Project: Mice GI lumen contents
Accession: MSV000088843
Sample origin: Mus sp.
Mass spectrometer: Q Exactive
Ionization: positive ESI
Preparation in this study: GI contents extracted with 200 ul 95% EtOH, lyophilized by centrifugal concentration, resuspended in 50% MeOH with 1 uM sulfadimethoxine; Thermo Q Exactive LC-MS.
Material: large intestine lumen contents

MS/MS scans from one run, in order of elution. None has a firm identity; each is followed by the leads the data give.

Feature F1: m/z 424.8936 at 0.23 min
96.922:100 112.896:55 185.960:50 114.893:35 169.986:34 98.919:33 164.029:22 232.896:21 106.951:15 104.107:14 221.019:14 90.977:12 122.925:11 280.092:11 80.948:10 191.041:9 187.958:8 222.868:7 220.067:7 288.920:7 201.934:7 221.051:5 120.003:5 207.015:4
Likely inorganic or metal-containing ion.

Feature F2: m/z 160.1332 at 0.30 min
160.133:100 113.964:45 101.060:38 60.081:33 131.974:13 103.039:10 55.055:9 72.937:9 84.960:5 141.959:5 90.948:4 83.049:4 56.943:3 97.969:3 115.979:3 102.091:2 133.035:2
The ion is C8H18NO2+.

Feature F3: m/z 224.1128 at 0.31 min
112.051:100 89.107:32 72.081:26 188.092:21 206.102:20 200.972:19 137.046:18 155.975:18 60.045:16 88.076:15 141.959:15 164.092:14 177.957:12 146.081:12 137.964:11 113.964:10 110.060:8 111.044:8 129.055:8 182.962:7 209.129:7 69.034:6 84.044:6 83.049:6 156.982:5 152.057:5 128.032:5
Best ion formula, uncertain: C8H18NO6+.

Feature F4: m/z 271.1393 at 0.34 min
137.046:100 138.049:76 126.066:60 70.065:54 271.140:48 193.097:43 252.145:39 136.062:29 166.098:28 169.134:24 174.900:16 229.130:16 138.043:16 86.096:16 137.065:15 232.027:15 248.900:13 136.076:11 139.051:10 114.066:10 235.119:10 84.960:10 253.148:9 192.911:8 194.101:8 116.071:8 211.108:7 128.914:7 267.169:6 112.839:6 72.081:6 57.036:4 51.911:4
Mass differences fit 2 H2O to 235.119, C2H2O to 229.130. By mass alone: 169.134 C9H17N2O+, 166.098 C8H12N3O+, 137.046 C5H5N4O+, 136.076 C8H10NO+, 136.062 C5H6N5+, 126.066 C5H8N3O+, 116.071 C5H10NO2+, 114.066 C4H8N3O+, 86.096 C5H12N+, 72.081 C4H10N+, 70.065 C4H8N+. Often a marker: 136.062 (protonated adenine), 86.096 (leucine or isoleucine immonium), 70.065 (proline immonium); isomers are possible. Formula: undetermined. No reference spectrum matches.

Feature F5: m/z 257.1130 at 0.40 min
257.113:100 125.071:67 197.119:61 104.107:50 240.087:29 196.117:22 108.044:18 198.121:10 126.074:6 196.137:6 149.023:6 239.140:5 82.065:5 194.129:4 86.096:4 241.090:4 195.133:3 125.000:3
Tentatively 1-(beta-Ribofuranosyl)-1,4-dihydronicotinamide, NC(=O)C1=CN(C2OC(CO)C(O)C2O)C=CC1 (C11H16N2O5, [M+H]+).
Fragment ions: 82.065: C5H8N+ (C6H9NO5 lost); 86.096: C5H12N+ (C6H5NO5 lost); 104.107: C5H14NO+ (C6H3NO4 lost); 108.044: C6H6NO+ (C5H11NO4 lost); 125.071: C6H9N2O+ (C5H8O4 lost); 149.023: C8H5O3+ (C3H12N2O2 lost); 240.087: C11H14NO5+ (NH3 lost); 257.113: precursor
Possible structures for C11H16N2O5 [M+H]+ (probability): 1-(beta-Ribofuranosyl)-1,4-dihydronicotinamide, NC(=O)C1=CN(C2OC(CO)C(O)C2O)C=CC1 (58%); none of these (42%)

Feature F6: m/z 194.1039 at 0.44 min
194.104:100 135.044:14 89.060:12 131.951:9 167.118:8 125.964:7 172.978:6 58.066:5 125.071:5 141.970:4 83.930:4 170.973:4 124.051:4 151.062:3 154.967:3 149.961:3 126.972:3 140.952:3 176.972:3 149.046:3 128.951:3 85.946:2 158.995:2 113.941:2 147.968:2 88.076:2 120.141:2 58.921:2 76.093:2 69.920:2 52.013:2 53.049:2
Best ion formula, uncertain: C8H12N5O+. This spectrum alone may not be enough to confirm it.

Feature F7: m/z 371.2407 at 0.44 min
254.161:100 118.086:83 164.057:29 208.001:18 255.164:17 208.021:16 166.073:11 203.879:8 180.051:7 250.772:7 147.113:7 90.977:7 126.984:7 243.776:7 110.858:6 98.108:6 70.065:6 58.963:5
By mass alone: 166.073 C6H8N5O+, 164.057 C6H6N5O+, 147.113 C6H15N2O2+, 118.086 C5H12NO2+, 70.065 C4H8N+. Formula: undetermined. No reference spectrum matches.

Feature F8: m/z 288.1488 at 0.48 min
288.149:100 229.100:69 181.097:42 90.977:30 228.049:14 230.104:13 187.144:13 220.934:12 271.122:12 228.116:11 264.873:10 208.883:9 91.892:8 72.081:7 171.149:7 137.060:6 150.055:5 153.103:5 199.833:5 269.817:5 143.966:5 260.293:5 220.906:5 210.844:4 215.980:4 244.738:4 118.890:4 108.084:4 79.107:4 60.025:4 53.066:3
Mass differences fit NH3 to 271.122. By mass alone: 171.149 C9H19N2O+, 153.103 C8H13N2O+, 72.081 C4H10N+. Formula: undetermined. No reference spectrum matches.

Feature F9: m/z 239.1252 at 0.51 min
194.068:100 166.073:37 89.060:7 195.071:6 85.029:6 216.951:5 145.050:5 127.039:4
Mass differences fit C2H7N to 194.068. By mass alone: 166.073 C6H8N5O+, 89.060 C4H9O2+, 85.029 C4H5O2+. Ranked ion formulas (unconfirmed): C9H15N6O2+ (score 0.20, explains 51%). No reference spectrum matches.

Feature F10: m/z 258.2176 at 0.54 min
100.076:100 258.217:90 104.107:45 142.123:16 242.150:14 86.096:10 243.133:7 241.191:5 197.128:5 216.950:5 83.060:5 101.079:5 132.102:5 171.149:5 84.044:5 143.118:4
Best ion formula, uncertain: C13H28N3O2+. This spectrum alone may not be enough to confirm it.
Fragment ions: 83.060: C4H7N2+ (C9H21NO2 lost); 84.044: C4H6NO+ (C9H22N2O lost); 86.096: C5H12N+ (C8H16N2O2 lost); 100.076: C5H10NO+ (C8H18N2O lost); 104.107: C5H14NO+ (C8H14N2O lost); 132.102: C6H14NO2+ (C7H14N2 lost); 142.123: C8H16NO+ (C5H12N2O lost); 143.118: C7H15N2O+ (C6H13NO lost); 171.149: C9H19N2O+ (C4H9NO lost); 241.191: C13H25N2O2+ (NH3 lost); 258.217: precursor
Possible structures for C13H27N3O2 [M+H]+ (probability): N-[4-[3-(propanoylamino)propylamino]butyl]propanamide, CCC(=O)NCCCCNCCCNC(=O)CC (13%); none of these (87%)

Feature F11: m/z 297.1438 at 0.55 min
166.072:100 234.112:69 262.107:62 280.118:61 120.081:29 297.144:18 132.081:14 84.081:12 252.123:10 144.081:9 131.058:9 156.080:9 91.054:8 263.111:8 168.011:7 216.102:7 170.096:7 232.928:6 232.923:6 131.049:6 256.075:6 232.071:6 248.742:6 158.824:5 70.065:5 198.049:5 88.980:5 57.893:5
Mass differences fit NH3 to 280.118, H2O + NH3 to 262.107, CH3NO to 252.123. By mass alone: 166.072 C6H8N5O+, 144.081 C10H10N+, 132.081 C9H10N+, 120.081 C8H10N+, 91.054 C7H7+, 84.081 C5H10N+, 70.065 C4H8N+. Often a marker: 120.081 (phenylalanine immonium); isomers are possible. Formula: undetermined. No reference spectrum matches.

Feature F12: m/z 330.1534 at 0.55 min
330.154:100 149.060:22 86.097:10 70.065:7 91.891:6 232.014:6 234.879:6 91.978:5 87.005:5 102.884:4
By mass alone: 86.097 C5H12N+, 70.065 C4H8N+. Often a marker: 86.097 (leucine or isoleucine immonium), 70.065 (proline immonium); isomers are possible. Formula: undetermined. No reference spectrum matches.

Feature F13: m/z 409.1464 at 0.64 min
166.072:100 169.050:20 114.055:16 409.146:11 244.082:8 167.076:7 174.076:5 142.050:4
Ranked ion formulas (unconfirmed): C16H21N6O7+ (score 0.63, explains 94%). The first would be C16H20N6O7 as [M+H]+. If C16H21N6O7+: fragments: 244.082 C10H14NO6+, 174.076 C7H12NO4+, 169.050 C8H9O4+, 166.072 C6H8N5O+, 142.050 C6H8NO3+, 114.055 C5H8NO2+. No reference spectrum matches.

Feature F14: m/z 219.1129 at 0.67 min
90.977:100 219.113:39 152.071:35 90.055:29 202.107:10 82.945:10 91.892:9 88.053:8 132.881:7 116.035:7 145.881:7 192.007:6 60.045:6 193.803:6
The ion is C12H15N2O2+. This scan alone may not settle the call.

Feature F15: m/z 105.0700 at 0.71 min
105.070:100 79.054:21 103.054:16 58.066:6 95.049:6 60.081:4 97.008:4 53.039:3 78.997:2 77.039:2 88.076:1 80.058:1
The ion is C8H9+. This scan alone may not settle the call.

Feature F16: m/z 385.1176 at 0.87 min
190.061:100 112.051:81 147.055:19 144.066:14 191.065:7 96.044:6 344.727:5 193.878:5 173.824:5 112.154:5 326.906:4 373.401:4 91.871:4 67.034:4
Tentatively S-N6-succinyladenosine, O=C(O)CC(Nc1ncnc2c1ncn2C1OC(CO)C(O)C1O)C(=O)O (C14H17N5O8, [M+H]+). What was isolated is the M+1 isotope of that ion.
